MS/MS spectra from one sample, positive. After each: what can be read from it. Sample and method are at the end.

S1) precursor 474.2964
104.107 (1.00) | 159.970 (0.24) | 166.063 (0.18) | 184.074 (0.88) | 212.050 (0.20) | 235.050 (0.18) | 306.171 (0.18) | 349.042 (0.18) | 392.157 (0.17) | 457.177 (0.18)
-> A weak lead: LPC 16:2, C24H46NO7P, [M+H-H2O]+. Elutes at 320 s.

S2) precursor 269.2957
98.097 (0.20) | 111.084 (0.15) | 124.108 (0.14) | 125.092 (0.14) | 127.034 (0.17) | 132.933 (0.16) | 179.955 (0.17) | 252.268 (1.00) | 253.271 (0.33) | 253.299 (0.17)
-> Ion formula probably C17H37N2+. Much of the strong signal is not assigned to this ion. Elutes at 270 s.

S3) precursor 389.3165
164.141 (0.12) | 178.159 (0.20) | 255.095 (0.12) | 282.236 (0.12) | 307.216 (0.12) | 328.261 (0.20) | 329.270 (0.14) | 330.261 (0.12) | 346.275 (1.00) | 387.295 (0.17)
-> Ion formula probably C24H41N2O2+. Elutes at 313 s.
Assigned peaks: 164.141 = C11H18N+; 178.159 = C12H20N+; 328.261 = C22H34NO+ (C2H7NO lost); 346.275 = C22H36NO2+ (C2H5N lost)

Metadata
Study organism: Scleractinia
Instrument: maXis
Preparation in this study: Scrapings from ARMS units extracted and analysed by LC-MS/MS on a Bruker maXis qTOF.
This injection: material: ARMS unit scrapings; setting: coral reef with pH gradient, Papua New Guinea; method: maXis qTOF LC-MS
Title: Papua New Guinea pH gradient ARMS
Accession: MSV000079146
